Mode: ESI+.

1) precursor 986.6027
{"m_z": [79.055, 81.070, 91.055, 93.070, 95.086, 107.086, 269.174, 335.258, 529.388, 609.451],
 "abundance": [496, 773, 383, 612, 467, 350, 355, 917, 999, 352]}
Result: Fragments with one fitting formula: 107.086 C8H11+, 95.086 C7H11+, 93.070 C7H9+, 91.055 C7H7+, 81.070 C6H9+, 79.055 C6H7+. Possible markers: 91.055 (benzyl or tropylium). Formula: undetermined. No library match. CE 27.5.

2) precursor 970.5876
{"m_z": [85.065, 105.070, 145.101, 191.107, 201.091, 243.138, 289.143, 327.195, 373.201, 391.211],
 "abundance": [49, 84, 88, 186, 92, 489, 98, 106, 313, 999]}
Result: Fragments with one fitting formula: 145.101 C11H13+, 105.070 C8H9+. Formula: undetermined. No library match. CE 27.5.

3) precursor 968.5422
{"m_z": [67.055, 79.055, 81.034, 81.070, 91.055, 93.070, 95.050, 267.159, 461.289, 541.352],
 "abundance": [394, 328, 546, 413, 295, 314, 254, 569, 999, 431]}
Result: Fragments with one fitting formula: 95.050 C6H7O+, 93.070 C7H9+, 91.055 C7H7+, 81.070 C6H9+, 81.034 C5H5O+, 79.055 C6H7+, 67.055 C5H7+. Possible markers: 91.055 (benzyl or tropylium). Formula: undetermined. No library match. CE 27.5.

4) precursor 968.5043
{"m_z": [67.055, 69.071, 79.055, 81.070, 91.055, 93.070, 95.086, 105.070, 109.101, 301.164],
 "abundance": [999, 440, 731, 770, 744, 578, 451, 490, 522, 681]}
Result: Fragments with one fitting formula: 109.101 C8H13+, 105.070 C8H9+, 95.086 C7H11+, 93.070 C7H9+, 91.055 C7H7+, 81.070 C6H9+, 79.055 C6H7+, 69.071 C5H9+, 67.055 C5H7+. Possible markers: 91.055 (benzyl or tropylium). Formula: undetermined. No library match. CE 27.5.

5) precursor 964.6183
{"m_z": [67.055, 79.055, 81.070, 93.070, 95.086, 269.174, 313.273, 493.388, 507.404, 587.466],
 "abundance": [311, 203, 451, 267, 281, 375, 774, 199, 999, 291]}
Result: Fragments with one fitting formula: 95.086 C7H11+, 93.070 C7H9+, 81.070 C6H9+, 79.055 C6H7+, 67.055 C5H7+. Formula: undetermined. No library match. CE 27.5.

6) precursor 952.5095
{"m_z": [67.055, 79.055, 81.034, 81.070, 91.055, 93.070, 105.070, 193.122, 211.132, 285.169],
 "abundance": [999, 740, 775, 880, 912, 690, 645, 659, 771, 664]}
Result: Fragments with one fitting formula: 105.070 C8H9+, 93.070 C7H9+, 91.055 C7H7+, 81.070 C6H9+, 81.034 C5H5O+, 79.055 C6H7+, 67.055 C5H7+. Possible markers: 91.055 (benzyl or tropylium). Formula: undetermined. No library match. CE 27.5.

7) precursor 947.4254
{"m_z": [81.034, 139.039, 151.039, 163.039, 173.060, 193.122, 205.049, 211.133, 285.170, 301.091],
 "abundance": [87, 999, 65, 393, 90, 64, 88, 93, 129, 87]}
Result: Fragments with one fitting formula: 81.034 C5H5O+. Formula: undetermined. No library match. CE 27.5.

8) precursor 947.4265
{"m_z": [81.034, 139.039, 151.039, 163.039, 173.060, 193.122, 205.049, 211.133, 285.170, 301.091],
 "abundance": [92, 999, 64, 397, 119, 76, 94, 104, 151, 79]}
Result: Fragments with one fitting formula: 81.034 C5H5O+. Formula: undetermined. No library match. CE 27.5.

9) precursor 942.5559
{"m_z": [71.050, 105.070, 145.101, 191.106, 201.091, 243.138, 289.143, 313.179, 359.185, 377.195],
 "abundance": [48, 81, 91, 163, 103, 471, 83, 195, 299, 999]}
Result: Fragments with one fitting formula: 145.101 C11H13+, 105.070 C8H9+. Formula: undetermined. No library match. CE 27.5.

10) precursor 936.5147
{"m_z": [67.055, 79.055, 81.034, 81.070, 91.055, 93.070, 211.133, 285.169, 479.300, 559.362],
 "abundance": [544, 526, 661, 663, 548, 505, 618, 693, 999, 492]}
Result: Tentative composition C45H78NO19+. CE 27.5.
Assigned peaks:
559.362 C33H51O7+
479.300 C27H43O7+
285.169 C15H25O5+
211.133 C12H19O3+
93.070 C7H9+
91.055 C7H7+
81.070 C6H9+
81.034 C5H5O+
79.055 C6H7+
67.055 C5H7+

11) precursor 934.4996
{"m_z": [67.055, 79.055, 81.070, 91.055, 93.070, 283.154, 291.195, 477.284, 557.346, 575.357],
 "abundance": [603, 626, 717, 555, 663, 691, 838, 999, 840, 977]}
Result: Likely formula C45H72O19 ([M+NH4]+, ion C45H76NO19+). CE 27.5.
Assigned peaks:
575.357 C33H51O8+
557.346 C33H49O7+
477.284 C27H41O7+
291.195 C18H27O3+
283.154 C15H23O5+
93.070 C7H9+
91.055 C7H7+
81.070 C6H9+
79.055 C6H7+
67.055 C5H7+

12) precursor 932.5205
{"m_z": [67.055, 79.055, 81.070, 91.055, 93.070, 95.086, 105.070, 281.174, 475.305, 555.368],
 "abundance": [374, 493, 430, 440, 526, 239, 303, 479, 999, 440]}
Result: Likely formula C46H74O18 ([M+NH4]+, ion C46H78NO18+). CE 27.5.
Assigned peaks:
555.368 C34H51O6+
475.305 C28H43O6+
281.174 C16H25O4+
105.070 C8H9+
95.086 C7H11+
93.070 C7H9+
91.055 C7H7+
81.070 C6H9+
79.055 C6H7+
67.055 C5H7+

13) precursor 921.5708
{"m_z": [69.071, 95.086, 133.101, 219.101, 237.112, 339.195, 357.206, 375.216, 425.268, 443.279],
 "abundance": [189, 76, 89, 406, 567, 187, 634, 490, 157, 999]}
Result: Tentative composition C54H81O12+. CE 27.5.
Assigned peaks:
443.279 C27H39O5+
425.268 C27H37O4+
375.216 C22H31O5+
357.206 C22H29O4+
339.195 C22H27O3+
237.112 C13H17O4+
219.101 C13H15O3+
133.101 C10H13+
95.086 C7H11+
69.071 C5H9+

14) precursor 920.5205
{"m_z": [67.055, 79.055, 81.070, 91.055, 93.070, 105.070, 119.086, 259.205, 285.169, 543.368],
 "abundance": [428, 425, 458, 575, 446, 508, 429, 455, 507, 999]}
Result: Likely formula C45H74O18 ([M+NH4]+, ion C45H78NO18+). CE 27.5.
Assigned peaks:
543.368 C33H51O6+
285.169 C15H25O5+
259.205 C18H27O+
119.086 C9H11+
105.070 C8H9+
93.070 C7H9+
91.055 C7H7+
81.070 C6H9+
79.055 C6H7+
67.055 C5H7+

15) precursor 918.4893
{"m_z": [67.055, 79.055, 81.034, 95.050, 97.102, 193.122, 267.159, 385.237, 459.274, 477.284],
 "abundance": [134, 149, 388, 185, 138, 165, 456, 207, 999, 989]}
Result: Fragments with one fitting formula: 97.102 C7H13+, 95.050 C6H7O+, 81.034 C5H5O+, 79.055 C6H7+, 67.055 C5H7+. Formula: undetermined. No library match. CE 27.5.

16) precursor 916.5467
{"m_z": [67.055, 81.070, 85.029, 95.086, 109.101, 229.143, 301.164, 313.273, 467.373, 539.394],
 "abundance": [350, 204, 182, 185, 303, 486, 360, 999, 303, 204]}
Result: Fragments with one fitting formula: 109.101 C8H13+, 95.086 C7H11+, 85.029 C4H5O2+, 81.070 C6H9+, 67.055 C5H7+. Formula: undetermined. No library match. CE 27.5.

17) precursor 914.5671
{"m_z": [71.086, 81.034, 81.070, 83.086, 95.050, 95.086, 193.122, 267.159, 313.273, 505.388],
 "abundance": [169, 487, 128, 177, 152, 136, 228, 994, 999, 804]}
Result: Fragments with one fitting formula: 95.086 C7H11+, 95.050 C6H7O+, 83.086 C6H11+, 81.070 C6H9+, 81.034 C5H5O+, 71.086 C5H11+. Formula: undetermined. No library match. CE 27.5.

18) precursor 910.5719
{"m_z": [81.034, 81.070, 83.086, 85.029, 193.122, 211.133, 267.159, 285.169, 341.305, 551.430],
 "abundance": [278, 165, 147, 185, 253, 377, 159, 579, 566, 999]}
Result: Likely formula C45H80O17 ([M+NH4]+, ion C45H84NO17+). CE 27.5.
Assigned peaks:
551.430 C33H59O6+
341.305 C21H41O3+
285.169 C15H25O5+
267.159 C15H23O4+
211.133 C12H19O3+
193.122 C12H17O2+
85.029 C4H5O2+
83.086 C6H11+
81.070 C6H9+
81.034 C5H5O+

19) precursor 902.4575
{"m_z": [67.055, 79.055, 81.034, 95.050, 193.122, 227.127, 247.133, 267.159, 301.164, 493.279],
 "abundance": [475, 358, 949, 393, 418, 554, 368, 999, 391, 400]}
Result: Fragments with one fitting formula: 95.050 C6H7O+, 81.034 C5H5O+, 79.055 C6H7+, 67.055 C5H7+. Formula: undetermined. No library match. CE 27.5.

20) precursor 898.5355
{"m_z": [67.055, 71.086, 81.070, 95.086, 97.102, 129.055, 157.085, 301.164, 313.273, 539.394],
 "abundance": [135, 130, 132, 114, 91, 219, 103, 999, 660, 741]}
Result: Likely formula C43H76O18 ([M+NH4]+, ion C43H80NO18+). CE 27.5.
Assigned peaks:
539.394 C31H55O7+
313.273 C19H37O3+
301.164 C15H25O6+
157.085 C8H13O3+
129.055 C6H9O3+
97.102 C7H13+
95.086 C7H11+
81.070 C6H9+
71.086 C5H11+
67.055 C5H7+

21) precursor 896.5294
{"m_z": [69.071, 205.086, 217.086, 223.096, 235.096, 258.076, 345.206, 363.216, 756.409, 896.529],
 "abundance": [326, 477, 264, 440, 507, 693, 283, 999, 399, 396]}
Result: Fragments with one fitting formula: 69.071 C5H9+. Formula: undetermined. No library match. CE 27.5.

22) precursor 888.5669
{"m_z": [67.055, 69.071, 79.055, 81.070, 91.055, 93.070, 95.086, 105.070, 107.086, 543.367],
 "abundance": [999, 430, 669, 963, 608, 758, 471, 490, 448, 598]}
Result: Fragments with one fitting formula: 107.086 C8H11+, 105.070 C8H9+, 95.086 C7H11+, 93.070 C7H9+, 91.055 C7H7+, 81.070 C6H9+, 79.055 C6H7+, 69.071 C5H9+, 67.055 C5H7+. Possible markers: 91.055 (benzyl or tropylium). Formula: undetermined. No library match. CE 27.5.

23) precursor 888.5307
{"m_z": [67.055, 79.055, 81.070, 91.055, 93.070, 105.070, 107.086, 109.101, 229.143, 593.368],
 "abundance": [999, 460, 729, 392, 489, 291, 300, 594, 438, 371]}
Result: Fragments with one fitting formula: 109.101 C8H13+, 107.086 C8H11+, 105.070 C8H9+, 93.070 C7H9+, 91.055 C7H7+, 81.070 C6H9+, 79.055 C6H7+, 67.055 C5H7+. Possible markers: 91.055 (benzyl or tropylium). Formula: undetermined. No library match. CE 27.5.

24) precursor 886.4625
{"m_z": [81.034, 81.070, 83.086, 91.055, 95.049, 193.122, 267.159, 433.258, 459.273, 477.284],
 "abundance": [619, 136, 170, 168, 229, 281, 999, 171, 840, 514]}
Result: Fragments with one fitting formula: 95.049 C6H7O+, 91.055 C7H7+, 83.086 C6H11+, 81.070 C6H9+, 81.034 C5H5O+. Possible markers: 91.055 (benzyl or tropylium). Formula: undetermined. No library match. CE 27.5.

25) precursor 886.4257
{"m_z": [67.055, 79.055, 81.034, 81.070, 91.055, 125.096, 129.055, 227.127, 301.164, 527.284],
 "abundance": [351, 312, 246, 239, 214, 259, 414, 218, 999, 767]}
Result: Tentative composition C39H68NO21+. CE 27.5.
Assigned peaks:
527.284 C27H43O10+
301.164 C15H25O6+
227.127 C12H19O4+
129.055 C6H9O3+
125.096 C8H13O+
91.055 C7H7+
81.070 C6H9+
81.034 C5H5O+
79.055 C6H7+
67.055 C5H7+

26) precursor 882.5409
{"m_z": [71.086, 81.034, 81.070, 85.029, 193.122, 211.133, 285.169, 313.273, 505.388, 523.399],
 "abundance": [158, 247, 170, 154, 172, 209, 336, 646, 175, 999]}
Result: Likely formula C43H76O17 ([M+NH4]+, ion C43H80NO17+). CE 27.5.
Assigned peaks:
523.399 C31H55O6+
505.388 C31H53O5+
313.273 C19H37O3+
285.169 C15H25O5+
211.133 C12H19O3+
193.122 C12H17O2+
85.029 C4H5O2+
81.070 C6H9+
81.034 C5H5O+
71.086 C5H11+

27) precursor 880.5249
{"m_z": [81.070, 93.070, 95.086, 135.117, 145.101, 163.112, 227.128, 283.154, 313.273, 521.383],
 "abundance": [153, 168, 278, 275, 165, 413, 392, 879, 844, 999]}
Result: Likely formula C43H74O17 ([M+NH4]+, ion C43H78NO17+). CE 27.5.
Assigned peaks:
521.383 C31H53O6+
313.273 C19H37O3+
283.154 C15H23O5+
227.128 C12H19O4+
163.112 C11H15O+
145.101 C11H13+
135.117 C10H15+
95.086 C7H11+
93.070 C7H9+
81.070 C6H9+

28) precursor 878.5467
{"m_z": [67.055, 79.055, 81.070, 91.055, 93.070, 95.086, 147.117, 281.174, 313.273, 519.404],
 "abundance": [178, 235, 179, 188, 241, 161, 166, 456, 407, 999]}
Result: Likely formula C44H76O16 ([M+NH4]+, ion C44H80NO16+). CE 27.5.
Assigned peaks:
519.404 C32H55O5+
313.273 C19H37O3+
281.174 C16H25O4+
147.117 C11H15+
95.086 C7H11+
93.070 C7H9+
91.055 C7H7+
81.070 C6H9+
79.055 C6H7+
67.055 C5H7+

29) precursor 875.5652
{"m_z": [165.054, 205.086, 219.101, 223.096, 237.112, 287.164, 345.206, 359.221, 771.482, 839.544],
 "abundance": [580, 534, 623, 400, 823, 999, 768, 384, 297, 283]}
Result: Mass differences fit 2 H2O to 839.544. Formula: undetermined. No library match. CE 27.5.

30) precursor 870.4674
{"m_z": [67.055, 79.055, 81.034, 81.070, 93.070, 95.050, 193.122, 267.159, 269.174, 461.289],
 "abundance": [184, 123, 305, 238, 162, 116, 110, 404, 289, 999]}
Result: Likely formula C40H68O19 ([M+NH4]+, ion C40H72NO19+). CE 27.5.
Assigned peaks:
461.289 C27H41O6+
269.174 C15H25O4+
267.159 C15H23O4+
193.122 C12H17O2+
95.050 C6H7O+
93.070 C7H9+
81.070 C6H9+
81.034 C5H5O+
79.055 C6H7+
67.055 C5H7+

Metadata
Species named by the depositors: Hypericum longistylum
MS platform: Q Exactive
Project: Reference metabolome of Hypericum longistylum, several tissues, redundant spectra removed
